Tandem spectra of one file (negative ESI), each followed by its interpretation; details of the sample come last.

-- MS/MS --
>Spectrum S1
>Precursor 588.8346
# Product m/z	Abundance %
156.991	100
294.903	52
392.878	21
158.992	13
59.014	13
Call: Probably not a sample metabolite as such: salt cluster ion, C8H7O14ClF3Na4K2-. Estimated probability 0.71. It comes off at 287 s.

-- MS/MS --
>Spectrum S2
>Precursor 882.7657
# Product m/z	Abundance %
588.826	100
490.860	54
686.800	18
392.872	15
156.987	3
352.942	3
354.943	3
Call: Probably not a sample metabolite as such: salt cluster ion, C12H12O24ClNa10K2-. Estimated probability 0.53. It comes off at 287 s.

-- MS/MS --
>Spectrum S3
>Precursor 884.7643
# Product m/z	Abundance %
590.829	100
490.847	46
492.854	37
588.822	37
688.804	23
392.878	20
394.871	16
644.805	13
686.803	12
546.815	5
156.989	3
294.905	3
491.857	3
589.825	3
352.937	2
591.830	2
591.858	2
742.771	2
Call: Probably not a sample metabolite as such: salt cluster ion, C10H14O28S2Na7K2-. Estimated probability 0.67. It comes off at 287 s.

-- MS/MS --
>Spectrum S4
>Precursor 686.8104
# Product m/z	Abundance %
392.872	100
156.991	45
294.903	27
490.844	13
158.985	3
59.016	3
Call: Reads as inorganic or metal-containing ion. Estimated probability 0.80. It comes off at 287 s.

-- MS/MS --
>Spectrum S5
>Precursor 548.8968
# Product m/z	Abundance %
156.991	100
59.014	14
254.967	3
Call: Probably not a sample metabolite as such: salt cluster ion, C6H8O14F6P2Na3-. Estimated probability 0.84. It comes off at 289 s.

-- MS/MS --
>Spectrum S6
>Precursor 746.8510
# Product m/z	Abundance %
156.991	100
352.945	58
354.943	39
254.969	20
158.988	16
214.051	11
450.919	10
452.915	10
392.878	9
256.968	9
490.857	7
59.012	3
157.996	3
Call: Probably not a sample metabolite as such: salt cluster ion, C11H16O22PNa6K2-. Estimated probability 0.61. It comes off at 289 s.

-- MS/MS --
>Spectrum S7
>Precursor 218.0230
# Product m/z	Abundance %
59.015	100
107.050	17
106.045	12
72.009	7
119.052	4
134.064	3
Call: Formula candidates: C7H9NO5P- 0.63. Top candidate: [M-H]- of C7H10NO5P. Assuming C7H9NO5P-: assigned ions: 107.050 C7H7O-, 72.009 C2H2NO2-, 59.015 C2H3O2-. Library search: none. It comes off at 291 s.

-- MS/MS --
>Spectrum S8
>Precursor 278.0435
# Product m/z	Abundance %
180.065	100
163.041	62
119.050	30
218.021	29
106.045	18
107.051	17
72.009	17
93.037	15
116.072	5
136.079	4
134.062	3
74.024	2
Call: Neutral losses: C2H4O2 to 218.021, H3PO4 to 180.065. Small ions: 72.009 C2H2NO2-. No confident formula. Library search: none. It comes off at 291 s.

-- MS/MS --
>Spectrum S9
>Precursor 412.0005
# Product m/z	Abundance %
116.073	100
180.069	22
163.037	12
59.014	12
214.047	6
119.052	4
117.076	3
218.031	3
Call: Small ions: 116.073 C5H10NO2-, 59.014 C2H3O2-. No confident formula. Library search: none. It comes off at 291 s.

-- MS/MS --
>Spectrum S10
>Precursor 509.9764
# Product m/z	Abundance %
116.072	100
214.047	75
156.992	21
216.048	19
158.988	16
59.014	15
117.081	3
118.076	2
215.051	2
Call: Small ions: 116.072 C5H10NO2-, 59.014 C2H3O2-. No confident formula. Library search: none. It comes off at 291 s.

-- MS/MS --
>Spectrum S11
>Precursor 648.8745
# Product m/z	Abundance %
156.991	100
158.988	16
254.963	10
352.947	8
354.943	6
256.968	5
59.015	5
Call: Probably not a sample metabolite as such: salt cluster ion, C11H13O18Na6K2-. Estimated probability 0.74. It comes off at 291 s.

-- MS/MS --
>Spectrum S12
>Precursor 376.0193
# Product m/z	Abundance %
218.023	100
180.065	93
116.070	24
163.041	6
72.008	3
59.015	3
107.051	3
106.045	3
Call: Tentative composition C17H15BrNO4-. Estimated probability 0.50. It comes off at 292 s.
Possible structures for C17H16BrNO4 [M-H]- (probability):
- 0.09 O=C(Cc1ccc(Br)cc1)NC(Cc1ccc(O)cc1)C(=O)O
- 0.09 O=C(Cc1ccccc1Br)NC(Cc1ccc(O)cc1)C(=O)O (in silico)
- 0.82 none of these
Peak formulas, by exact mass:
- 116.070: C5H10NO2-
- 163.041: C9H7O3-
- 180.065: C9H10NO3-

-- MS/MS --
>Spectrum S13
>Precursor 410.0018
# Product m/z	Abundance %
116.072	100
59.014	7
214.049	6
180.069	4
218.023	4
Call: Small ions: 116.072 C5H10NO2-, 59.014 C2H3O2-. No confident formula. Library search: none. It comes off at 292 s.

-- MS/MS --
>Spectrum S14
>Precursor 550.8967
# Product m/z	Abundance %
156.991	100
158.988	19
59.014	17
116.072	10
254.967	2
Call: Small ions: 116.072 C5H10NO2-, 59.014 C2H3O2-. No confident formula. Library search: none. It comes off at 292 s.

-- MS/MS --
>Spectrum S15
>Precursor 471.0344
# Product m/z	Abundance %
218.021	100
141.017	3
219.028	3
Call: Formula candidates: C12H17N4O12P2- 0.16. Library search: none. It comes off at 293 s.

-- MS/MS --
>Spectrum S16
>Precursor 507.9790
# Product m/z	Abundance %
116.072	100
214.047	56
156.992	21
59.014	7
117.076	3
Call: Small ions: 116.072 C5H10NO2-, 59.014 C2H3O2-. Formula candidates: C14H10N3O16S- 0.13. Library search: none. It comes off at 293 s.

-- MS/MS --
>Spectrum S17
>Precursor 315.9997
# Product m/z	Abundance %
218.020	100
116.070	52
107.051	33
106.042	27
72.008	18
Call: Neutral losses: H3PO4 to 218.020. Small ions: 72.008 C2H2NO2-. Formula candidates: C7H12NO9P2- 0.23. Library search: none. It comes off at 293 s.

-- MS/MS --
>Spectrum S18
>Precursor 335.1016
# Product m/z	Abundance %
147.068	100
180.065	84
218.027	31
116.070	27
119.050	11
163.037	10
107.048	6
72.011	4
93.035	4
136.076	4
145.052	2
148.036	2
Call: Formula candidates: C12H20N2O7P- 0.52. Top candidate: [M-H]- of C12H21N2O7P. Assuming C12H20N2O7P-: assigned ions: 180.065 C9H10NO3-, 136.076 C8H10NO-, 119.050 C8H7O-, 116.070 C5H10NO2-, 107.048 C7H7O-, 93.035 C6H5O-. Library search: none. It comes off at 296 s.

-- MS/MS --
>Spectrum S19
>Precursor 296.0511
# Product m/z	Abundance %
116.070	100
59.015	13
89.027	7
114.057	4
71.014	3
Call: Small ions: 116.070 C5H10NO2-, 59.015 C2H3O2-. Formula candidates: C11H10N3O7- 0.29. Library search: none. It comes off at 298 s.

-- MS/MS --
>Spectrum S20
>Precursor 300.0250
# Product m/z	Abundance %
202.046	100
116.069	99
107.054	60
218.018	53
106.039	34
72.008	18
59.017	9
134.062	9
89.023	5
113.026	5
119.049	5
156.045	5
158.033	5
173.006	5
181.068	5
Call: Neutral losses: H3PO4 to 202.046. Small ions: 72.008 C2H2NO2-. No confident formula. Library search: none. It comes off at 298 s.

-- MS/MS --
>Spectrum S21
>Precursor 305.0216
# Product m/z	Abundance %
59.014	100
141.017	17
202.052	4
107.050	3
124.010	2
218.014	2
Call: Probably not a sample metabolite as such: salt cluster ion, C8H12O8Na3-. A better scan would help confirm this. Estimated probability 0.94. It comes off at 298 s.

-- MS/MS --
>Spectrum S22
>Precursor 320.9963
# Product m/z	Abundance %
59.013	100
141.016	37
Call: Probably not a sample metabolite as such: salt cluster ion, C8H12O8Na2K-. Estimated probability 0.97. It comes off at 298 s.

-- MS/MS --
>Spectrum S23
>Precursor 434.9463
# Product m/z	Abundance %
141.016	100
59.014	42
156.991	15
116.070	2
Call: Probably not a sample metabolite as such: salt cluster ion, C8H15O12PNaK2-. Estimated probability 0.86. It comes off at 298 s.

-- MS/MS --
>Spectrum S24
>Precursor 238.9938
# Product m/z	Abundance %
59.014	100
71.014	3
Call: Probably not a sample metabolite as such: salt cluster ion, C4H9O8PNa-. A better scan would help confirm this. Estimated probability 0.95. It comes off at 299 s.

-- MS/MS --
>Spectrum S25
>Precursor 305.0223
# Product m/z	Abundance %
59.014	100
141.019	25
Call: Probably not a sample metabolite as such: salt cluster ion, C8H12O8Na3-. Estimated probability 0.96. It comes off at 299 s.

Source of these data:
Organism or sample type: Homo sapiens
Mass spectrometer: ABI Sciex 6600 TripleTOF
Genotype: circLARP2 knockout
Material: Cultured cells
Strain: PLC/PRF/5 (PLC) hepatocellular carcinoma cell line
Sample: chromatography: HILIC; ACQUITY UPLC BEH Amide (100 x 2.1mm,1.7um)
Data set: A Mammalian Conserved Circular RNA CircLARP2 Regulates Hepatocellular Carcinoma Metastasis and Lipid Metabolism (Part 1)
